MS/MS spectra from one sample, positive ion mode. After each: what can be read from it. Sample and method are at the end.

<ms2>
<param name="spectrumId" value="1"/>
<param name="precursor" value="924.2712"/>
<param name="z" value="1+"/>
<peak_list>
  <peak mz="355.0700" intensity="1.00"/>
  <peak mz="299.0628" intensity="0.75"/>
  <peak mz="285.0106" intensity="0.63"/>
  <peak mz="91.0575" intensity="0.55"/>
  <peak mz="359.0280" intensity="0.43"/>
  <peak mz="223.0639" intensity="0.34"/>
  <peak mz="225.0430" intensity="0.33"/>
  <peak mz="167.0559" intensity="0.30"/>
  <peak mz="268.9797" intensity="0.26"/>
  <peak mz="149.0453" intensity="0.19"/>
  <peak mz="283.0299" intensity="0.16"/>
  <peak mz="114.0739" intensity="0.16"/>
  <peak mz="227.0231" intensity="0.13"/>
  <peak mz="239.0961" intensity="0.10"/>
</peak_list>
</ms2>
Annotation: Likely siloxane background ion. Confidence 0.95. Retention time: 11.2 min.

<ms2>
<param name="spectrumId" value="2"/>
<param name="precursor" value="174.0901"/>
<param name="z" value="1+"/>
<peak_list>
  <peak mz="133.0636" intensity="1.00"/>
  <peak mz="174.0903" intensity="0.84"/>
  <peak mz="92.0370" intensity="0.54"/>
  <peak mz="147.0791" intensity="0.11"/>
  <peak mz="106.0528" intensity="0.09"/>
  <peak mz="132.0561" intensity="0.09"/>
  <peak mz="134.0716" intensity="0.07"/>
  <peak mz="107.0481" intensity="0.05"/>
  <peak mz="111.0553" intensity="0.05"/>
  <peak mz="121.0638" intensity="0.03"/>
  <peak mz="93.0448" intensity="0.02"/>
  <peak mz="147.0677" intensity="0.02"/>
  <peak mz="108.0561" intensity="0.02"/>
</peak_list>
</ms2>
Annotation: Mass differences fit HCN to 147.0791. No confident formula. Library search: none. Retention time: 11.5 min.

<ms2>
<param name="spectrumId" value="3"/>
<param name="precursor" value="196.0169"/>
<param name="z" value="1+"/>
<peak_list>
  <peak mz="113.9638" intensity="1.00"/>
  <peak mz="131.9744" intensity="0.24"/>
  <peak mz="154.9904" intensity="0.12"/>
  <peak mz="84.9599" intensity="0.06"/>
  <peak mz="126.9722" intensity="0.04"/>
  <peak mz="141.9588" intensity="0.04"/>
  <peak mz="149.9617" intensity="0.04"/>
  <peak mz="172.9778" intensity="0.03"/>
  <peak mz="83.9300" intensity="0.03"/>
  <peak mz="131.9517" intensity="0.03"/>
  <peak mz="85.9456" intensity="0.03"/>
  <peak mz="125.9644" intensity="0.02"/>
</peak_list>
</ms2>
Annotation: Likely inorganic or metal-containing ion. Confidence 0.80. Retention time: 13.1 min.

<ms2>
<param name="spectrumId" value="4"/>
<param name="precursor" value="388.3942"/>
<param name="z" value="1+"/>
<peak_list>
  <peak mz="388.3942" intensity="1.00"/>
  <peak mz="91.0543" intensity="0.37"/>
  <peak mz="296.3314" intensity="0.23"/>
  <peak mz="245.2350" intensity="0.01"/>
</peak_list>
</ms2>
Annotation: [M]+ of C27H50N; a weak lead is N-Benzyldimethylstearyl ammonium, CCCCCCCCCCCCCCCCCC[N+](C)(C)Cc1ccccc1 or something close to it. Likely class: Benzene and substituted derivatives. Confidence 0.58. Retention time: 10.4 min.
Annotated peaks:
- m/z 388.3942 C27H50N+ precursor
- m/z 296.3314 C20H42N+ (loss of C7H8)
- m/z 91.0543 C7H7+
Possible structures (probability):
- N-Benzyldimethylstearyl ammonium, CCCCCCCCCCCCCCCCCC[N+](C)(C)Cc1ccccc1 as [M]+ 58%
- N-benzyl-18-methylnonadecan-1-amine, CC(C)CCCCCCCCCCCCCCCCCNCc1ccccc1 as [M+H]+ 7%
- not listed 35%

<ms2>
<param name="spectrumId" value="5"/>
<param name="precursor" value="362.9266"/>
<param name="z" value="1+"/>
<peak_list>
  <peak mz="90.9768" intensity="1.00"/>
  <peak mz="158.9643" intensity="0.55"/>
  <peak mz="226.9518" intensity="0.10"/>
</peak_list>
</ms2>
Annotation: Likely salt cluster ion: C5H5O10Na6+. Confidence 0.94. Retention time: 13.1 min.

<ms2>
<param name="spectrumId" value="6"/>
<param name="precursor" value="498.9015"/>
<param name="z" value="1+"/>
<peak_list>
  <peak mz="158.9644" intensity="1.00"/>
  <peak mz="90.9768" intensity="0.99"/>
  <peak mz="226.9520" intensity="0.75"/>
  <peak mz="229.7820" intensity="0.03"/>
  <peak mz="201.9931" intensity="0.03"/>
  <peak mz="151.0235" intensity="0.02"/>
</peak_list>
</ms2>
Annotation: Likely salt cluster ion: C7H3O10F6Na6+. Confidence 0.96. Retention time: 13.1 min.

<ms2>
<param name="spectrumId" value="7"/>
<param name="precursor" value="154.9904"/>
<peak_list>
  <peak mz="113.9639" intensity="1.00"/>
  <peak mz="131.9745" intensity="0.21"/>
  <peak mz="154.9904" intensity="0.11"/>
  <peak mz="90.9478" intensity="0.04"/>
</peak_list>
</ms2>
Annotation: Likely iron adduct ion: FeC4H7N2O+. Confidence 0.86. Retention time: 13.1 min.

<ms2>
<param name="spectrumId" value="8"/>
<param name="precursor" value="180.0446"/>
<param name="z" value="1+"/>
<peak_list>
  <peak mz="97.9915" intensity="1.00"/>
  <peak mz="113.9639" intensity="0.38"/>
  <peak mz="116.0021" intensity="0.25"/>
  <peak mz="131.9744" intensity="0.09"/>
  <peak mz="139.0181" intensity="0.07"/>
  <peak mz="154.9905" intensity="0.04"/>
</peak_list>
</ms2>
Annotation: Likely calcium adduct ion: CaC6H10N3O+. Confidence 0.79. Retention time: 13.1 min.

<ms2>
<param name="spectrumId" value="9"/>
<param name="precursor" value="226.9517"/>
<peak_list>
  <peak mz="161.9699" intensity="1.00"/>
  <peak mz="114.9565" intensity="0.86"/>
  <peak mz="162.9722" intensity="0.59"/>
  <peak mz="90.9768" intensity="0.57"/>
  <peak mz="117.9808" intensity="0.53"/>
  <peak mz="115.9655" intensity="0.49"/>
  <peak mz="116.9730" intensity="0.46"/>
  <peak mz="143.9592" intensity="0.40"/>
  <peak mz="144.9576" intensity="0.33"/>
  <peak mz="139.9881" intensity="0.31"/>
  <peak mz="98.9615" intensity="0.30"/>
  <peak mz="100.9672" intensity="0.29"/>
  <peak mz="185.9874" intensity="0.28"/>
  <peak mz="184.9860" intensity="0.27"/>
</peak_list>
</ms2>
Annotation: Likely inorganic or metal-containing ion. Confidence 0.80. Retention time: 13.1 min.

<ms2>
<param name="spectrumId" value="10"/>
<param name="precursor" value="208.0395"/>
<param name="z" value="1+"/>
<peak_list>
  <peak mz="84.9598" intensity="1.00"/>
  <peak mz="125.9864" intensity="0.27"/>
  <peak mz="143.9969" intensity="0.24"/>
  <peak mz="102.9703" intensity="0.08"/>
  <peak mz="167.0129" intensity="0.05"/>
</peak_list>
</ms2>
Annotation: Likely calcium adduct ion: CaC7H10N3O2+. Confidence 0.80. Retention time: 9.2 min.

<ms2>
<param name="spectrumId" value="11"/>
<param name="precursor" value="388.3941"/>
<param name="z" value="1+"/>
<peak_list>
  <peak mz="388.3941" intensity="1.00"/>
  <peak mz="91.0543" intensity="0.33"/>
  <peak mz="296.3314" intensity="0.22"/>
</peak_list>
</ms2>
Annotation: N-Benzyldimethylstearyl ammonium, CCCCCCCCCCCCCCCCCC[N+](C)(C)Cc1ccccc1 or a close isomer (C27H50N, [M]+). Likely class: Benzene and substituted derivatives. Confidence 0.96. Retention time: 10.5 min.
Annotated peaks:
- m/z 388.3941 C27H50N+ precursor
- m/z 296.3314 C20H42N+ (loss of C7H8)
- m/z 91.0543 C7H7+
Possible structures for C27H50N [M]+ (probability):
- N-Benzyldimethylstearyl ammonium, CCCCCCCCCCCCCCCCCC[N+](C)(C)Cc1ccccc1 96%
- not listed 4%

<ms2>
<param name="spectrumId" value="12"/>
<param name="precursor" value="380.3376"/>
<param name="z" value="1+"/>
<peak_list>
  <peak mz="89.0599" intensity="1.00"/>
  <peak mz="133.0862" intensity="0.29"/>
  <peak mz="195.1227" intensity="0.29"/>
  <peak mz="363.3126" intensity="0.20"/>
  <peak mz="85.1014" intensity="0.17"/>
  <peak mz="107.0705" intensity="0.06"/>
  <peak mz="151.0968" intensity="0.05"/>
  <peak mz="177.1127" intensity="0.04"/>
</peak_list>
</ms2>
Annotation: [M+NH4]+ of C20H42O5; probably 3,6,9,12-Tetraoxatetracosan-1-ol, CCCCCCCCCCCCOCCOCCOCCOCCO or a near isomer. Likely class: Organooxygen compounds. Confidence 0.83. Retention time: 10.9 min.
Annotated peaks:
- m/z 195.1227 C8H19O5+
- m/z 151.0968 C6H15O4+
- m/z 107.0705 C4H11O3+
- m/z 85.1014 C6H13+
Possible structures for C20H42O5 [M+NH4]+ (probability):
- 3,6,9,12-Tetraoxatetracosan-1-ol, CCCCCCCCCCCCOCCOCCOCCOCCO 83%
- 2-[2-[2-[2-(3-methylundecoxy)ethoxy]ethoxy]ethoxy]ethanol, CCCCCCCCC(C)CCOCCOCCOCCOCCO 6%
- not listed 11%

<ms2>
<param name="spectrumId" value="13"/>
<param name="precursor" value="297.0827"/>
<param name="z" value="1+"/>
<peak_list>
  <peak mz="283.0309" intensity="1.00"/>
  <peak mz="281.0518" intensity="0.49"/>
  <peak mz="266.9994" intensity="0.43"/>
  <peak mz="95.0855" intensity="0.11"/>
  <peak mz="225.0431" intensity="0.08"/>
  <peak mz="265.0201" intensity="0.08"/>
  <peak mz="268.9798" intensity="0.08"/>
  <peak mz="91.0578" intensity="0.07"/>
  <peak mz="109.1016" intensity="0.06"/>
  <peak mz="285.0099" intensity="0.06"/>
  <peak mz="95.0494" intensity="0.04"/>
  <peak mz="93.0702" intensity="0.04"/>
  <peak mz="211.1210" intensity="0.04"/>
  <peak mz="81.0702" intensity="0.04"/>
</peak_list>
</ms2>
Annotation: Likely iron adduct ion: FeC10H25O4S+. Confidence 0.68. Retention time: 10.5 min.

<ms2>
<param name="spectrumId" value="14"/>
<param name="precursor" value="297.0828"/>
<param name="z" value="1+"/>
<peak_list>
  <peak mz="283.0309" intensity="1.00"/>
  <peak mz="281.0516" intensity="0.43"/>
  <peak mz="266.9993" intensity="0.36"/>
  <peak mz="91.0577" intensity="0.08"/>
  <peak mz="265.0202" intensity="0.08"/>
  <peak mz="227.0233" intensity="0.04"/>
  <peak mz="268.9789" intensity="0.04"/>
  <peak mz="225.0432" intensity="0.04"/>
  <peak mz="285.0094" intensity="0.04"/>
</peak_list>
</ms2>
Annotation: Likely iron adduct ion: FeC10H25O4S+. Confidence 0.68. Retention time: 10.9 min.

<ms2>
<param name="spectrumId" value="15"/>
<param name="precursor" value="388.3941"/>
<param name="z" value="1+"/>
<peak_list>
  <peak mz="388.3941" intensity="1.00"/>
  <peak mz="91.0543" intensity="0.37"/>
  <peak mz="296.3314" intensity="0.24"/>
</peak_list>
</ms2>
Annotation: N-Benzyldimethylstearyl ammonium, CCCCCCCCCCCCCCCCCC[N+](C)(C)Cc1ccccc1 or a close isomer (C27H50N, [M]+). Likely class: Benzene and substituted derivatives. Confidence 0.96. Retention time: 10.7 min.
Annotated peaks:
- m/z 388.3941 C27H50N+ precursor
- m/z 296.3314 C20H42N+ (loss of C7H8)
- m/z 91.0543 C7H7+
Possible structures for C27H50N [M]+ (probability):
- N-Benzyldimethylstearyl ammonium, CCCCCCCCCCCCCCCCCC[N+](C)(C)Cc1ccccc1 96%
- not listed 4%

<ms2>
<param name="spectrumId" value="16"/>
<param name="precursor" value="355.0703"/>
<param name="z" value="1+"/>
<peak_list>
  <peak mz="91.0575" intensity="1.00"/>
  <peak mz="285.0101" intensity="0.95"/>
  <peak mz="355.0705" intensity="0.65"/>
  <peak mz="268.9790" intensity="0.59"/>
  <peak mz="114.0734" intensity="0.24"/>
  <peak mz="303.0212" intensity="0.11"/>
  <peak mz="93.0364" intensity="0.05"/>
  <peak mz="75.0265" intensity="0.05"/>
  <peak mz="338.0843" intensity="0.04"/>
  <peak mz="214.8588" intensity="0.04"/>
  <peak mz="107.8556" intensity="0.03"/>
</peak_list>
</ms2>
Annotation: Likely siloxane background ion. Confidence 0.95. Retention time: 11.2 min.

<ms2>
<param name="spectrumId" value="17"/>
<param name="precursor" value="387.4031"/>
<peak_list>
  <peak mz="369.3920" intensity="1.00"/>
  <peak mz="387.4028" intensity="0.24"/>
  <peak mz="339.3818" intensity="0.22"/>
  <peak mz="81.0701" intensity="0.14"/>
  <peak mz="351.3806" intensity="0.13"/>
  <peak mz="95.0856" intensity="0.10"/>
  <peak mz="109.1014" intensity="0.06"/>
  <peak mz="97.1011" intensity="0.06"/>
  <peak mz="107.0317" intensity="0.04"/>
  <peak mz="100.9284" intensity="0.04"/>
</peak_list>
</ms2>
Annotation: Composition C24H52NO2+; not identified further. The selected precursor is its M+1 isotope peak. Retention time: 10.8 min.

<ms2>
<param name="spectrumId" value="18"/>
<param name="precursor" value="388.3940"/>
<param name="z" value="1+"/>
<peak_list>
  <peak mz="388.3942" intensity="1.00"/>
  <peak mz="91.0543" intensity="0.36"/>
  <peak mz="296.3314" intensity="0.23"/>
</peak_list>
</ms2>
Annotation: N-Benzyldimethylstearyl ammonium, CCCCCCCCCCCCCCCCCC[N+](C)(C)Cc1ccccc1 or a close isomer (C27H50N, [M]+). Likely class: Benzene and substituted derivatives. Confidence 0.96. Retention time: 10.6 min.
Annotated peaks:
- m/z 388.3942 C27H50N+ precursor
- m/z 296.3314 C20H42N+ (loss of C7H8)
- m/z 91.0543 C7H7+
Possible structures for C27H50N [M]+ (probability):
- N-Benzyldimethylstearyl ammonium, CCCCCCCCCCCCCCCCCC[N+](C)(C)Cc1ccccc1 96%
- not listed 4%

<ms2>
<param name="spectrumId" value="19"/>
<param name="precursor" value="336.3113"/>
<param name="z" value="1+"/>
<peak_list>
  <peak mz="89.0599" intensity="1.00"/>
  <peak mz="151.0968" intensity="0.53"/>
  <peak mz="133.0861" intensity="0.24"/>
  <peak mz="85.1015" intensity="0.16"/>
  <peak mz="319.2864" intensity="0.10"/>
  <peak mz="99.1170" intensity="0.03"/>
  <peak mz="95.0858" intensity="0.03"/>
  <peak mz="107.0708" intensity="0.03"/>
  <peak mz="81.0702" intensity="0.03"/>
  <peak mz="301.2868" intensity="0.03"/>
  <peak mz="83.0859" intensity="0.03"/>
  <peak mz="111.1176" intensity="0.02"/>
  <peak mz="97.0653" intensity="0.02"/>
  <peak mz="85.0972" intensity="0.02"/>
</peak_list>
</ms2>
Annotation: [M+NH4]+ of C18H38O4; probably Triethylene Glycol Monododecyl Ether, CCCCCCCCCCCCOCCOCCOCCO or a near isomer. Likely class: Organooxygen compounds. Confidence 0.71. Retention time: 10.9 min.
Annotated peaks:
- m/z 151.0968 C6H15O4+
- m/z 85.1015 C6H13+
Possible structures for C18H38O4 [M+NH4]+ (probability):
- Triethylene Glycol Monododecyl Ether, CCCCCCCCCCCCOCCOCCOCCO 71%
- 2-[2-[2-(10-methylundecoxy)ethoxy]ethoxy]ethanol, CC(C)CCCCCCCCCOCCOCCOCCO 6%
- 2-[2-[2-(3-methylundecoxy)ethoxy]ethoxy]ethanol, CCCCCCCCC(C)CCOCCOCCOCCO 5%
- 2-[2-[2-(9-methylundecoxy)ethoxy]ethoxy]ethanol, CCC(C)CCCCCCCCOCCOCCOCCO 4%
- 2-[2-[2-(5-methylundecoxy)ethoxy]ethoxy]ethanol, CCCCCCC(C)CCCCOCCOCCOCCO 3%
- not listed 11%

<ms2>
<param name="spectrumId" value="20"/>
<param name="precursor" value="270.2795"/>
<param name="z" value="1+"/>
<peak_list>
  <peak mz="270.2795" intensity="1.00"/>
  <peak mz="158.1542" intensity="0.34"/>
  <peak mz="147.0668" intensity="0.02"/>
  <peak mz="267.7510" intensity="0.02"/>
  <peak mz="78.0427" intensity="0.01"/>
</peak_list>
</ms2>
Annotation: C17H36NO+; most likely C17H35NO as [M+H]+. No structure assigned. Confidence 0.74. Retention time: 11.2 min.
Annotated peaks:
- m/z 270.2795 C17H36NO+ precursor
- m/z 158.1542 C9H20NO+

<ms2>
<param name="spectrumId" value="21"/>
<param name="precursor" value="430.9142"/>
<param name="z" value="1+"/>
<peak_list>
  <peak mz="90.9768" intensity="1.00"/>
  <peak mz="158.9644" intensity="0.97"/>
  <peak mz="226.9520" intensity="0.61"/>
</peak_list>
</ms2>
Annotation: Likely salt cluster ion: C6H6O12Na7+. Confidence 0.84. Retention time: 13.1 min.

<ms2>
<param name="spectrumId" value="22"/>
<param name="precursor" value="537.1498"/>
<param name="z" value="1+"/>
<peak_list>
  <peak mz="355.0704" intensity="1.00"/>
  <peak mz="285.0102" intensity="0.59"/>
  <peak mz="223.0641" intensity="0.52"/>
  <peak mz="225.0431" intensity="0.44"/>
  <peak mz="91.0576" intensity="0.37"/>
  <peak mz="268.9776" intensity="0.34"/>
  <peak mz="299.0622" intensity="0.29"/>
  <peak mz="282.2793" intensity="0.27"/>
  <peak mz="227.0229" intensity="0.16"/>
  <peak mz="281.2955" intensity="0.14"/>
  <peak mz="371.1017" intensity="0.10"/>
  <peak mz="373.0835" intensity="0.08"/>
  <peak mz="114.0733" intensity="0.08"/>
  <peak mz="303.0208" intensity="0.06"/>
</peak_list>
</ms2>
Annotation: Likely siloxane background ion. Confidence 0.95. Retention time: 11.2 min.

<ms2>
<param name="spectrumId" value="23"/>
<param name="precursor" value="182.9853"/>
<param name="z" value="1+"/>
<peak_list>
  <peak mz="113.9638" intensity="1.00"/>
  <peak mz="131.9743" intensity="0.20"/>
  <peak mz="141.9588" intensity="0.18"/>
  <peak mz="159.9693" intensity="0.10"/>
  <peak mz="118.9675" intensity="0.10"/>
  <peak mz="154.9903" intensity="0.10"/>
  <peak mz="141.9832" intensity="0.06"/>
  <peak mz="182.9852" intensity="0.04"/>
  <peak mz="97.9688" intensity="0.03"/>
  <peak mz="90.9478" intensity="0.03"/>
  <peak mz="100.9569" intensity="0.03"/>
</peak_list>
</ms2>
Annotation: Likely inorganic or metal-containing ion. Confidence 0.80. Retention time: 13.1 min.

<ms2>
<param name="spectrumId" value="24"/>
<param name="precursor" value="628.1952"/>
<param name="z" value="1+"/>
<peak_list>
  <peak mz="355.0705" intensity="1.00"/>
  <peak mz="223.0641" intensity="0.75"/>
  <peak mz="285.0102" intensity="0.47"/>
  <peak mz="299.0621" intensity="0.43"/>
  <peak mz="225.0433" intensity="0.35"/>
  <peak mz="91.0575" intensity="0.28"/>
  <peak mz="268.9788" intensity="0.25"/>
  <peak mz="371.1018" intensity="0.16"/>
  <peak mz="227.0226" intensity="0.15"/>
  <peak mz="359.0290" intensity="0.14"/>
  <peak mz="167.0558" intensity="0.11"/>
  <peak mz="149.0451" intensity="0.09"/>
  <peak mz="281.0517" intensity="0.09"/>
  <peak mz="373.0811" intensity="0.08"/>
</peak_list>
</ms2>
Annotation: Likely siloxane background ion. Confidence 0.95. Retention time: 11.5 min.

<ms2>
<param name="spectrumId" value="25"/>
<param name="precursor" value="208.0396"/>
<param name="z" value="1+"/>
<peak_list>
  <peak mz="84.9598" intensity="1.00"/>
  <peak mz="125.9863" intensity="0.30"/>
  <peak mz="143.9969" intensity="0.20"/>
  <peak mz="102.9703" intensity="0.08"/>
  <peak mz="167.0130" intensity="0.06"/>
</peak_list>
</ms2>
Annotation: Likely calcium adduct ion: CaC7H10N3O2+. Confidence 0.80. Retention time: 13.1 min.

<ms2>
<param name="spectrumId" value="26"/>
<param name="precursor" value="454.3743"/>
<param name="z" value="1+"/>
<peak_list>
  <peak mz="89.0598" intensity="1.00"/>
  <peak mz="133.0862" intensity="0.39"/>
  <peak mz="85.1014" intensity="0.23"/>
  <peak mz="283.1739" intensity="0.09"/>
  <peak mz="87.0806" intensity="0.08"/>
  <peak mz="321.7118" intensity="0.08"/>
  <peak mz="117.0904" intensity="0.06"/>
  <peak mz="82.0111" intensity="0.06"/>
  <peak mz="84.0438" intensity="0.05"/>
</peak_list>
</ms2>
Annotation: [M+NH4]+ of C23H48O7; a weak lead is CCCCCCCCCCCOCCOCCOCCOCCOCCOCCO or something close to it. Likely class: Organooxygen compounds. Confidence 0.63. Retention time: 10.6 min.
Annotated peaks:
- m/z 133.0862 C6H13O3+
- m/z 117.0904 C6H13O2+
- m/z 89.0598 C4H9O2+
- m/z 87.0806 C5H11O+
- m/z 85.1014 C6H13+
Possible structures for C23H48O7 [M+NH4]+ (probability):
- CCCCCCCCCCCOCCOCCOCCOCCOCCOCCO 63%
- not listed 37%

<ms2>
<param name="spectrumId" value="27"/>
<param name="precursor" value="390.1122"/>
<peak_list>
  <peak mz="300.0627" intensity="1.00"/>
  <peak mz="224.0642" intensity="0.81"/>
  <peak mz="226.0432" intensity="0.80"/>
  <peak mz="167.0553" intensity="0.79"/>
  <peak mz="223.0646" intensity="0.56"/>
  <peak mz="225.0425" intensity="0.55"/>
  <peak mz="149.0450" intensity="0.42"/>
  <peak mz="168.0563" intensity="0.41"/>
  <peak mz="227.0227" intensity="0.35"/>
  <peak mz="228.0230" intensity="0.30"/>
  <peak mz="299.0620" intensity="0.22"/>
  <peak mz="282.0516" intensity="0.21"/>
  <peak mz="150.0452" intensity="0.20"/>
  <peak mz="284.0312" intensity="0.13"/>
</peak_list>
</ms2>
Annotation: Likely siloxane background ion. Confidence 0.95. Retention time: 10.5 min.

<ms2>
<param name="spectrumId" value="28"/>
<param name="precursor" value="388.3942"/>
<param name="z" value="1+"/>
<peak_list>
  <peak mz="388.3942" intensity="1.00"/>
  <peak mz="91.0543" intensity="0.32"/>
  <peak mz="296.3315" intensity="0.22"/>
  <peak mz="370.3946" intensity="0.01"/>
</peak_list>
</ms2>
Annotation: [M]+ of C27H50N; a weak lead is N-Benzyldimethylstearyl ammonium, CCCCCCCCCCCCCCCCCC[N+](C)(C)Cc1ccccc1 or something close to it. Likely class: Benzene and substituted derivatives. Confidence 0.58. Retention time: 10.8 min.
Annotated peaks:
- m/z 388.3942 C27H50N+ precursor
- m/z 296.3315 C20H42N+ (loss of C7H8)
- m/z 91.0543 C7H7+
Possible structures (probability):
- N-Benzyldimethylstearyl ammonium, CCCCCCCCCCCCCCCCCC[N+](C)(C)Cc1ccccc1 as [M]+ 58%
- N-benzyl-18-methylnonadecan-1-amine, CC(C)CCCCCCCCCCCCCCCCCNCc1ccccc1 as [M+H]+ 7%
- not listed 35%

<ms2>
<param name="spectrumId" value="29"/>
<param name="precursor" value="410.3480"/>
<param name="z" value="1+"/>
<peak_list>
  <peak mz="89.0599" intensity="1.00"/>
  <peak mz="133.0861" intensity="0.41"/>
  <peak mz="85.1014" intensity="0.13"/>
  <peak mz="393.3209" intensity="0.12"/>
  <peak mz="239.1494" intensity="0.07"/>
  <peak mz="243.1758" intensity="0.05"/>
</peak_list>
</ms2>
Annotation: [M+NH4]+ of C21H44O6; a weak lead is 2-[2-[2-[2-(2-undecoxyethoxy)ethoxy]ethoxy]ethoxy]ethanol, CCCCCCCCCCCOCCOCCOCCOCCOCCO or something close to it. Likely class: Organooxygen compounds. Confidence 0.65. Retention time: 10.7 min.
Annotated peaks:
- m/z 393.3209 C21H45O6+ (loss of NH3)
- m/z 239.1494 C10H23O6+
- m/z 85.1014 C6H13+
Possible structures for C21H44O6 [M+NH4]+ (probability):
- 2-[2-[2-[2-(2-undecoxyethoxy)ethoxy]ethoxy]ethoxy]ethanol, CCCCCCCCCCCOCCOCCOCCOCCOCCO 65%
- CC(C)CCCCCCCCOCCOCCOCCOCCOCCO 5%
- not listed 30%

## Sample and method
Instrument: Q Exactive
Study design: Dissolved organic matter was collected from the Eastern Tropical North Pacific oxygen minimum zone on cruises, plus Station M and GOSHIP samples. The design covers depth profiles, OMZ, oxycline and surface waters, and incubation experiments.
Sample metadata: method: C18 reverse phase, Q Exactive, positive ESI; run type: blank
Data set: Lab ETNP 2017 and 2018
Repository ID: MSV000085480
